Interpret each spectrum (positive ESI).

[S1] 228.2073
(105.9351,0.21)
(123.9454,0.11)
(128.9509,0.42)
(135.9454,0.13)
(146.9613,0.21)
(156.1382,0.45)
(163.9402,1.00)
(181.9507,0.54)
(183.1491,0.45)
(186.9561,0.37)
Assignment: Reads as inorganic or metal-containing ion. Retention 267 s.

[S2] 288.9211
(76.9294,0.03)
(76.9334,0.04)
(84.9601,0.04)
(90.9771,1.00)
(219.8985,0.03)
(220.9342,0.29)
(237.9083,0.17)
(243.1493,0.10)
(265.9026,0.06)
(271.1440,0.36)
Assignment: Reads as inorganic or metal-containing ion. Retention 272 s.

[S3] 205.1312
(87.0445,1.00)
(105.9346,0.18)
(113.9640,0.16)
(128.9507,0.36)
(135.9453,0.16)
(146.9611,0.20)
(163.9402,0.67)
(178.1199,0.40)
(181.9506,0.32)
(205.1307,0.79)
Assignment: Reads as inorganic or metal-containing ion. A better scan would help confirm this. Retention 272 s.

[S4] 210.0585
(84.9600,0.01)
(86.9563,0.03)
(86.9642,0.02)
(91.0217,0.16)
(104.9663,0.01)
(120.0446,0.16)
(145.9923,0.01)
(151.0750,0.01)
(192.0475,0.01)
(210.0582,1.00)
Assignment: Tentatively Aerugine, OCC1CSC(c2ccccc2O)=N1 (C10H11NO2S, [M+H]+). Retention 273 s.
Assigned peaks: 91.0217 C3H7OS+; 120.0446 C7H6NO+ (C3H6OS lost); 151.0750 C9H11O2+ (CHNS lost); 192.0475 C10H10NOS+ (H2O lost); 210.0582 C10H12NO2S+ (precursor)
Ranked candidates for C10H11NO2S [M+H]+: Aerugine, OCC1CSC(c2ccccc2O)=N1 0.60; none of these 0.40

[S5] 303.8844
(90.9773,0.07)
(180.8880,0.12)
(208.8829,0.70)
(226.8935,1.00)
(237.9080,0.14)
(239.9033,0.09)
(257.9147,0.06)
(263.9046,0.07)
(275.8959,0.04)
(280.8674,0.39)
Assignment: Reads as inorganic or metal-containing ion. Retention 276 s.

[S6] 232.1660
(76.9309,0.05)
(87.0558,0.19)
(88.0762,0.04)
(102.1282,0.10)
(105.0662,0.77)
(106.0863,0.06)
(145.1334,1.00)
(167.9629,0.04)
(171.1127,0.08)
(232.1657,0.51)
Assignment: Candidate ion formulas, none certain: C10H22N3O3+ (72% of fragment height). If right, neutral C10H21N3O3, [M+H]+. Under C10H22N3O3+: assigned ions: 171.1127 C8H15N2O2+, 145.1334 C7H17N2O+, 106.0863 C4H12NO2+, 105.0662 C3H9N2O2+, 102.1282 C6H16N+, 87.0558 C3H7N2O+. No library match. Retention 285 s.

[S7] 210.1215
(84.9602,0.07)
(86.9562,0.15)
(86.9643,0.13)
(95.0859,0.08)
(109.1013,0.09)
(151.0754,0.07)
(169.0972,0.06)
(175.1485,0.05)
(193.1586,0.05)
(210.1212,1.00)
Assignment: No formula scored well. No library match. Retention 289 s.

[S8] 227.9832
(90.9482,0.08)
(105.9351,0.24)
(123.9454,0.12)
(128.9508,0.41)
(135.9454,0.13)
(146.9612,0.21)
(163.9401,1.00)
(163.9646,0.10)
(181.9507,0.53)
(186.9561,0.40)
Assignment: Reads as inorganic or metal-containing ion. Retention 294 s.

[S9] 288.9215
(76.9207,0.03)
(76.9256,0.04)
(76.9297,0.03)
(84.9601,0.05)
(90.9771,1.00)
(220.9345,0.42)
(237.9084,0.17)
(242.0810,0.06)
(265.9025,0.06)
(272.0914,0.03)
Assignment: Reads as inorganic or metal-containing ion. Retention 297 s.

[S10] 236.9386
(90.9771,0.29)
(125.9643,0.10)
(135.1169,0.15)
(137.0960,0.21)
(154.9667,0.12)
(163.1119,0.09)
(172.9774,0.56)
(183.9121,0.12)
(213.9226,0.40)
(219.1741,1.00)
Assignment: Reads as inorganic or metal-containing ion. Retention 319 s.

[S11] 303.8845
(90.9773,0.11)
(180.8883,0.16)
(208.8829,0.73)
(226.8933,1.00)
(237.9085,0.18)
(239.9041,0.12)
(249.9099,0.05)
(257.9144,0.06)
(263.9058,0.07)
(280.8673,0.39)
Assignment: Reads as inorganic or metal-containing ion. Retention 322 s.

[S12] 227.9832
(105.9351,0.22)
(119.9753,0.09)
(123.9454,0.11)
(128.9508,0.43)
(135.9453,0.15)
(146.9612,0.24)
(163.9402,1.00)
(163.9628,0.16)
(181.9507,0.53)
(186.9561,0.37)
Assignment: Reads as inorganic or metal-containing ion. Retention 333 s.

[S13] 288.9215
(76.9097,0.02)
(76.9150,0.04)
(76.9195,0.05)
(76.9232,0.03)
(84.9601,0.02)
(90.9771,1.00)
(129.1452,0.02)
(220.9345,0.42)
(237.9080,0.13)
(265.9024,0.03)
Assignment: Reads as inorganic or metal-containing ion. Retention 335 s.

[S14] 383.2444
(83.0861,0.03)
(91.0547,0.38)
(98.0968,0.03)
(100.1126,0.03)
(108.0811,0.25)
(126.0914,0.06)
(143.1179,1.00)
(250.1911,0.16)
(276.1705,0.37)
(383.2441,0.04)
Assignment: [M+H]+ of C22H30N4O2, probably 1-benzyl-3-[6-(benzylcarbamoylamino)hexyl]urea, O=C(NCCCCCCNC(=O)NCc1ccccc1)NCc1ccccc1. Retention 340 s.
Assigned peaks: 91.0547 C7H7+ benzyl/tropylium; 108.0811 C7H10N+ (piece *NCc1ccccc1); 126.0914 C7H12NO+; 143.1179 C7H15N2O+; 250.1911 C14H24N3O+ (piece *NCCCCCCNC(=O)NCc1ccccc1); 276.1705 C15H22N3O2+ (piece *C(=O)NCCCCCCNC(=O)NCc1ccccc1); 383.2441 C22H31N4O2+ (precursor)
Ranked candidates for C22H30N4O2 [M+H]+: 1-benzyl-3-[6-(benzylcarbamoylamino)hexyl]urea, O=C(NCCCCCCNC(=O)NCc1ccccc1)NCc1ccccc1 0.74; none of these 0.26

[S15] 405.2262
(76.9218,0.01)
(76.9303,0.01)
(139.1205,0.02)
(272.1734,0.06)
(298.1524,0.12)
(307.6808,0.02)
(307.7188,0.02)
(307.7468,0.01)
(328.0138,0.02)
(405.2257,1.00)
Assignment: Tentatively 1-benzyl-3-[6-(benzylcarbamoylamino)hexyl]urea, O=C(NCCCCCCNC(=O)NCc1ccccc1)NCc1ccccc1 (C22H30N4O2, [M+Na]+). Another ion of the same compound would help confirm this. Retention 341 s.
Assigned peaks: 139.1205 C6H16N2Na+; 272.1734 C14H23N3NaO+; 298.1524 C15H21N3NaO2+; 405.2257 C22H30N4NaO2+ (precursor)

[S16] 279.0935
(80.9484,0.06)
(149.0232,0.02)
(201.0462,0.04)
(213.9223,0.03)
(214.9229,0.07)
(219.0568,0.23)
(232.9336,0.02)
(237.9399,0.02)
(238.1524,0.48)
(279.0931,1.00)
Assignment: Ion formula probably C18H16OP+. A better scan would help confirm this. Retention 351 s.

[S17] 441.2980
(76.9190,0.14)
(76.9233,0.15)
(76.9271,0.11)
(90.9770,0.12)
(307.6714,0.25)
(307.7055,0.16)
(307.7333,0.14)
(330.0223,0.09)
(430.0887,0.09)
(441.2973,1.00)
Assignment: Ion formula probably C26H42NaO4+. A better scan would help confirm this. Much of the strong signal is not assigned to this ion. Retention 374 s.

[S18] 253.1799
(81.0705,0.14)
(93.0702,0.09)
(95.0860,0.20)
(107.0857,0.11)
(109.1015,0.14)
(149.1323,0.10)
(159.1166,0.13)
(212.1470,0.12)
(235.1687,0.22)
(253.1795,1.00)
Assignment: Neutral losses: H2O to 235.1687. By mass alone: 149.1323 C11H17+, 109.1015 C8H13+, 107.0857 C8H11+, 95.0860 C7H11+, 93.0702 C7H9+, 81.0705 C6H9+. No formula scored well. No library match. Retention 375 s.

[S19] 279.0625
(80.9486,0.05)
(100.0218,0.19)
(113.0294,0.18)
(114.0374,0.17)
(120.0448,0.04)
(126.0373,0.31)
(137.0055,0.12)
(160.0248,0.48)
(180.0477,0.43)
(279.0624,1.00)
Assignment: Ion formula probably C13H15N2OS2+. Retention 376 s.
Assigned peaks: 100.0218 C4H6NS+; 114.0374 C5H8NS+; 120.0448 C7H6NO+; 126.0373 C6H8NS+; 137.0055 C7H5OS+; 160.0248 C6H10NS2+; 180.0477 C9H10NOS+ (C4H5NS lost); 279.0624 C13H15N2OS2+ (precursor)

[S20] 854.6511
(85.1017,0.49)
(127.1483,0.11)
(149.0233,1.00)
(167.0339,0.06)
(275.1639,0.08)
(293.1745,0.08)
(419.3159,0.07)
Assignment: Likely formula C26H42O4 ([2M+NH4]+, ion C52H88NO8+). Another ion of the same compound would help confirm this. Retention 389 s.
Assigned peaks: 85.1017 C6H13+; 127.1483 C9H19+; 149.0233 C8H5O3+; 167.0339 C8H7O4+; 275.1639 C17H23O3+; 293.1745 C17H25O4+; 419.3159 C26H43O4+

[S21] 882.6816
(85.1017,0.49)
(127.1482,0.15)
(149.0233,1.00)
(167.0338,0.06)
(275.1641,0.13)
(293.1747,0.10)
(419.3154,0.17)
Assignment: By mass alone: 127.1482 C9H19+, 85.1017 C6H13+. No formula scored well. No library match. Retention 395 s.

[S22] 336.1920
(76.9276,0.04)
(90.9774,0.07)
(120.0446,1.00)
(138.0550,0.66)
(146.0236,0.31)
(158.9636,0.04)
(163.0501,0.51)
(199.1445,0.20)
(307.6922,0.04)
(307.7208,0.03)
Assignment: Likely formula C17H25N3O4 ([M+H]+, ion C17H26N3O4+). Retention 397 s.
Assigned peaks: 120.0446 C7H6NO+; 138.0550 C7H8NO2+; 163.0501 C8H7N2O2+; 199.1445 C10H19N2O2+

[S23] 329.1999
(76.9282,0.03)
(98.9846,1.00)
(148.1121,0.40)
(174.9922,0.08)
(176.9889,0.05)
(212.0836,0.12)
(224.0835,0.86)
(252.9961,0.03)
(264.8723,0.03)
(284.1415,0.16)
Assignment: Neutral losses: C2H7N to 284.1415. By mass alone: 148.1121 C10H14N+. No formula scored well. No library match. Retention 397 s.

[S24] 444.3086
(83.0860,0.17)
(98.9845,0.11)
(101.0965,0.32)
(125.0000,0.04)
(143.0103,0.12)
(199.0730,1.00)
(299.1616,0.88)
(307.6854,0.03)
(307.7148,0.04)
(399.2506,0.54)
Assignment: Likely formula C20H43O7P ([M+NH4]+, ion C20H47NO7P+). Retention 403 s.
Assigned peaks: 83.0860 C6H11+; 98.9845 H4O4P+; 101.0965 C6H13O+; 143.0103 C2H8O5P+; 199.0730 C6H16O5P+; 299.1616 C12H28O6P+; 399.2506 C18H40O7P+ (C2H7N lost)
Ranked candidates for C20H43O7P [M+NH4]+: CCCCCCOCCOP(=O)(OCCOCCCC)OCCOCCCC (in silico) 0.10; none of these 0.90

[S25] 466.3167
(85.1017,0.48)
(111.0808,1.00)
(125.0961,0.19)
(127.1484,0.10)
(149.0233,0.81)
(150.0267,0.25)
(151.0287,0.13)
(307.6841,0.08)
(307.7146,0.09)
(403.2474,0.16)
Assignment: Likely formula C26H40O6 ([M+NH4]+, ion C26H44NO6+). Retention 410 s.
Assigned peaks: 85.1017 C6H13+; 111.0808 C7H11O+; 125.0961 C8H13O+; 127.1484 C9H19+; 149.0233 C8H5O3+; 403.2474 C24H35O5+ (C2H9NO lost)

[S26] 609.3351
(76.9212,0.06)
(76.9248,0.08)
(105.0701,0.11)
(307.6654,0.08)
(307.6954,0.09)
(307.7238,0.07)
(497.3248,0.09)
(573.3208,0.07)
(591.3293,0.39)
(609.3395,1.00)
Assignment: By mass alone: 105.0701 C8H9+. No formula scored well. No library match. Retention 410 s.

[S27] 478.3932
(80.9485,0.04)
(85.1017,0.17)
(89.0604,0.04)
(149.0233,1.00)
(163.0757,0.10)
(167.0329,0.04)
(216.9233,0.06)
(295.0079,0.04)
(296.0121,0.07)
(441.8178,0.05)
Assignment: By mass alone: 85.1017 C6H13+. Candidate ion formulas, none certain: C26H56NO4S+ (62% of fragment height). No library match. Retention 411 s.

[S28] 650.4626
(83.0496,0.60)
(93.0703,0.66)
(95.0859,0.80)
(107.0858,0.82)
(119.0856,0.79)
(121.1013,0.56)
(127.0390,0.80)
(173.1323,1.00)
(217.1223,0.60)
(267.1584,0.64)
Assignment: Likely formula C37H60O8 ([M+NH4]+, ion C37H64NO8+). Retention 412 s.
Assigned peaks: 83.0496 C5H7O+; 93.0703 C7H9+; 95.0859 C7H11+; 107.0858 C8H11+; 119.0856 C9H11+; 121.1013 C9H13+; 127.0390 C6H7O3+; 173.1323 C13H17+; 217.1223 C14H17O2+; 267.1584 C15H23O4+

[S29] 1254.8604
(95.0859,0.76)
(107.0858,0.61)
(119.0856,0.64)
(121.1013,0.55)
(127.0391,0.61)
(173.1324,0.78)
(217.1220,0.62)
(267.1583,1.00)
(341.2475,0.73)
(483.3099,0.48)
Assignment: By mass alone: 173.1324 C13H17+, 127.0391 C6H7O3+, 121.1013 C9H13+, 119.0856 C9H11+, 107.0858 C8H11+, 95.0859 C7H11+. No formula scored well. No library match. Retention 412 s.

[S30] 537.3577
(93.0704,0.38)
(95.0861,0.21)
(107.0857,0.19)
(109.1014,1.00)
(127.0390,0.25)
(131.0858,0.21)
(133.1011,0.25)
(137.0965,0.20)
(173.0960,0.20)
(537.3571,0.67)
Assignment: Ion formula probably C34H49O5+. Retention 412 s.
Assigned peaks: 93.0704 C7H9+; 95.0861 C7H11+; 107.0857 C8H11+; 109.1014 C8H13+; 127.0390 C6H7O3+; 131.0858 C10H11+; 133.1011 C10H13+; 137.0965 C9H13O+; 173.0960 C12H13O+; 537.3571 C34H49O5+ (precursor)

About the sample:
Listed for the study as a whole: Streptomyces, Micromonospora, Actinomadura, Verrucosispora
MS platform: Q Exactive
Sample: medium: medium A1; material: bacterial culture crude extract; strain: PTE-043; extract: ethyl acetate; method: Q Exactive, C18, positive mode; time: 7 days
Dataset: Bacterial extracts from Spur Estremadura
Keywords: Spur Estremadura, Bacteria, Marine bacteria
